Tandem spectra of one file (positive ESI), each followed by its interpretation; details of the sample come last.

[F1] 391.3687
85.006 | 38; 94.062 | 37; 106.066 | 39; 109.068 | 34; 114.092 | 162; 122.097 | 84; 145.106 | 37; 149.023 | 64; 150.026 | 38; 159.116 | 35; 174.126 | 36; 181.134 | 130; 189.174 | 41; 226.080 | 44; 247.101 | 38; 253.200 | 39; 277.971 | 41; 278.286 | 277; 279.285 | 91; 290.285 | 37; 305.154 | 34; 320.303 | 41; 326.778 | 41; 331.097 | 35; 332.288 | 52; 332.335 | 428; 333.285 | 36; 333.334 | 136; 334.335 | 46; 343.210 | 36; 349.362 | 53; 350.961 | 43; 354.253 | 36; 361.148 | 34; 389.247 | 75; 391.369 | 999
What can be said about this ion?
Small ions: 122.097 C8H12N+, 106.066 C7H8N+. Candidate ion formulas, none certain: C25H47N2O+ (score 0.12, explains 50%). Observed at 13.3 min.

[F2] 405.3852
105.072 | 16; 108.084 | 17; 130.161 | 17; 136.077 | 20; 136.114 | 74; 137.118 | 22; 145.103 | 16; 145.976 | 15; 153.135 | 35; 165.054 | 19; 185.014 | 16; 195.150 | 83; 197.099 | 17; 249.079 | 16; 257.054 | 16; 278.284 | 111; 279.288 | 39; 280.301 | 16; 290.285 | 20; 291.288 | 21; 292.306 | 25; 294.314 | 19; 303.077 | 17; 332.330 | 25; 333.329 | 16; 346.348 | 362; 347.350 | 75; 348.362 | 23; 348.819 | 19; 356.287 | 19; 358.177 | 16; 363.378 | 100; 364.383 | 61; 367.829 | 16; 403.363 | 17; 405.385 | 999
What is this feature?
Small ions: 136.114 C9H14N+. Candidate ion formulas, none certain: C26H49N2O+ (score 0.37, explains 62%). Observed at 13.5 min.

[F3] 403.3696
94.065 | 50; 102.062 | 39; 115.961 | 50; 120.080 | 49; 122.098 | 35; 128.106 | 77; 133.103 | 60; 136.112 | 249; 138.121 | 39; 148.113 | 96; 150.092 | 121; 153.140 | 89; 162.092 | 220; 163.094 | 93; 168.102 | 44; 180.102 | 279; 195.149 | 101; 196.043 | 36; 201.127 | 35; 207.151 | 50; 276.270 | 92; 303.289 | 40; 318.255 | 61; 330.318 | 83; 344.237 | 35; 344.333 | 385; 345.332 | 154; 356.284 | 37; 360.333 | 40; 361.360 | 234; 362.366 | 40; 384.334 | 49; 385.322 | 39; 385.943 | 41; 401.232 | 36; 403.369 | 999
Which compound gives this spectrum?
Neutral losses: C2H2O to 361.360. Small ions: 153.140 C9H17N2+, 148.113 C10H14N+, 133.103 C10H13+, 122.098 C8H12N+. Observed at 13.0 min.

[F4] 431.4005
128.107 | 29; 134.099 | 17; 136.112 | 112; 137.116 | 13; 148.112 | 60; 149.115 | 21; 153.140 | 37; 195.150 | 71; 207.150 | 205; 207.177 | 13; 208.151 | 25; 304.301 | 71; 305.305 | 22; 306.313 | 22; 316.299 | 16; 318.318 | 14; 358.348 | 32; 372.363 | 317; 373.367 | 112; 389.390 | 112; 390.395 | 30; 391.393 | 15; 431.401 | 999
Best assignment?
Neutral losses: C2H2O to 389.390. Small ions: 153.140 C9H17N2+. Candidate ion formulas, none certain: C28H51N2O+ (score 0.17, explains 77%). Observed at 13.6 min.

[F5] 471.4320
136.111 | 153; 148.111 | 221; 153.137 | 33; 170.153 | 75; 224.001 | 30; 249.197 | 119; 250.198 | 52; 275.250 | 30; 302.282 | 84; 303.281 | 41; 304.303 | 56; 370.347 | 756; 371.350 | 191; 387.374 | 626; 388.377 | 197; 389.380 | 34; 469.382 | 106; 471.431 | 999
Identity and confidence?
Candidate ion formulas, none certain: C31H55N2O+ (score 0.14, explains 58%). Observed at 13.7 min.

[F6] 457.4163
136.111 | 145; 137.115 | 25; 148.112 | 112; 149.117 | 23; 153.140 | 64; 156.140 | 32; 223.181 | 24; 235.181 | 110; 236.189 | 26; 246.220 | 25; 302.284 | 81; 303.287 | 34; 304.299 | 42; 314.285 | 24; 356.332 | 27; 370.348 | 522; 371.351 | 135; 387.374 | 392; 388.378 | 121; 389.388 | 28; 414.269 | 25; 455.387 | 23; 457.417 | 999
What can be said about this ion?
Small ions: 156.140 C9H18NO+, 153.140 C9H17N2+. Candidate ion formulas, none certain: C30H53N2O+ (score 0.17, explains 75%). Observed at 13.5 min.

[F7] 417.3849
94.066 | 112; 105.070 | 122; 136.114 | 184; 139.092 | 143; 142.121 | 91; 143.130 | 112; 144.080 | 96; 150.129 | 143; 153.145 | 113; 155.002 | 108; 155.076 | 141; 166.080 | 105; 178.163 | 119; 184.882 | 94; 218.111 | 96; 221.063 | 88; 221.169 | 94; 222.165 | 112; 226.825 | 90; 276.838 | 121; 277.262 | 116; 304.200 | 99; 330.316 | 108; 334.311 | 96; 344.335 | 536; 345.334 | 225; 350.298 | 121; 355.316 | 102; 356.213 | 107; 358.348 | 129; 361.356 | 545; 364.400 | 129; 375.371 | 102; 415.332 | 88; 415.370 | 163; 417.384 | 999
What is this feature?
Neutral losses: C2H2O to 375.371. Small ions: 150.129 C10H16N+, 94.066 C6H8N+. Observed at 13.3 min.

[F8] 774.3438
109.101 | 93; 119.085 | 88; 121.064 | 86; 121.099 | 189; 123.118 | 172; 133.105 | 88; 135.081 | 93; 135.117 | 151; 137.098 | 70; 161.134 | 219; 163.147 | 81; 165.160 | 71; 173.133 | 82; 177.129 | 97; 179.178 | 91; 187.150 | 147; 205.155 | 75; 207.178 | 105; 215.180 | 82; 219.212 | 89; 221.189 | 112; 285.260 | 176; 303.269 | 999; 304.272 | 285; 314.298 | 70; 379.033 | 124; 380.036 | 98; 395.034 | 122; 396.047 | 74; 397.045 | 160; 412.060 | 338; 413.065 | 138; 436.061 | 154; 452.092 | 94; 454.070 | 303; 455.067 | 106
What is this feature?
Small ions: 135.117 C10H15+, 123.118 C9H15+. Observed at 12.8 min.

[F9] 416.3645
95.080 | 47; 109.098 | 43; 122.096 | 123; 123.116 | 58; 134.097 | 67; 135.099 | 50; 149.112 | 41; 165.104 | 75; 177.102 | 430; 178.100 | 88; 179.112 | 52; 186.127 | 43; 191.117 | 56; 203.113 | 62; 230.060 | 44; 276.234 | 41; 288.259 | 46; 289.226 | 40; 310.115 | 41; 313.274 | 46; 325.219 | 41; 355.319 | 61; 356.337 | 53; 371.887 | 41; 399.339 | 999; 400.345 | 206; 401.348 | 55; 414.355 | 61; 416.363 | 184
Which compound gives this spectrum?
Candidate ion formulas, none certain: C26H46N3O+ (score 0.82, explains 60%); C24H47N3NaO+ (score 0.09, explains 67%). The first would be C26H45N3O as [M+H]+. Assuming C26H46N3O+: fragments: 399.339 C26H43N2O+, 276.234 C18H30NO+, 186.127 C13H16N+, 178.100 C9H12N3O+, 177.102 C10H13N2O+, 165.104 C9H13N2O+, 134.097 C9H12N+, 123.116 C9H15+, 122.096 C8H12N+. Observed at 12.4 min.

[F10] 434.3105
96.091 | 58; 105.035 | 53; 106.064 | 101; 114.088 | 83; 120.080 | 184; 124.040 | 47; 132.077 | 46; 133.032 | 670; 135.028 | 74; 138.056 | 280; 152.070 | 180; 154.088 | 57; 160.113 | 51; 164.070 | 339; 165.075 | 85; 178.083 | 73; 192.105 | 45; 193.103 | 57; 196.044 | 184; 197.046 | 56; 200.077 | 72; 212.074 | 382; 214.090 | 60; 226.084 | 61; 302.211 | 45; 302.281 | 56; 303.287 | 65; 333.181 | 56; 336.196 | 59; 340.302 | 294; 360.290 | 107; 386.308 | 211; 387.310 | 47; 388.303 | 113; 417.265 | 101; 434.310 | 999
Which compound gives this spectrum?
Neutral losses: CH2O2 to 388.303, CH4S to 386.308. Small ions: 160.113 C11H14N+, 138.056 C7H8NO2+. Candidate ion formulas, none certain: C26H44NO2S+ (score 0.16, explains 83%). Observed at 13.2 min.

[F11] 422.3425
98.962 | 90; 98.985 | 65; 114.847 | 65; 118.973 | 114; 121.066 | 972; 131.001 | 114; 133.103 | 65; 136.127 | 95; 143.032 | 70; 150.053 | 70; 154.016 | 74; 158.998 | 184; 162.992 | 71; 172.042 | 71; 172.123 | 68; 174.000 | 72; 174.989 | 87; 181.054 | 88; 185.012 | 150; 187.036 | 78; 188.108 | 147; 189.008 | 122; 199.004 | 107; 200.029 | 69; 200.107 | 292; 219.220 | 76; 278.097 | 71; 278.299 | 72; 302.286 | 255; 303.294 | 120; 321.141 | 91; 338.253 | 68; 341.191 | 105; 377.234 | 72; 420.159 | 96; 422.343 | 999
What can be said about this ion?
Small ions: 133.103 C10H13+. Candidate ion formulas, none certain: C29H44NO+ (score 0.20, explains 40%). Observed at 13.5 min.

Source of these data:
Organisms in the study include: Homo sapiens, Rattus norvegicus
MS platform: maXis
Preparation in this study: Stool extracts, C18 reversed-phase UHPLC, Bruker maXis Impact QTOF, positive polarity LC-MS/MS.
Sample: method: C18 RP-UHPLC, positive mode, Bruker maXis Impact; material: stool
Project: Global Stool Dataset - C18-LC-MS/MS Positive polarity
Tags: Stool
Accession: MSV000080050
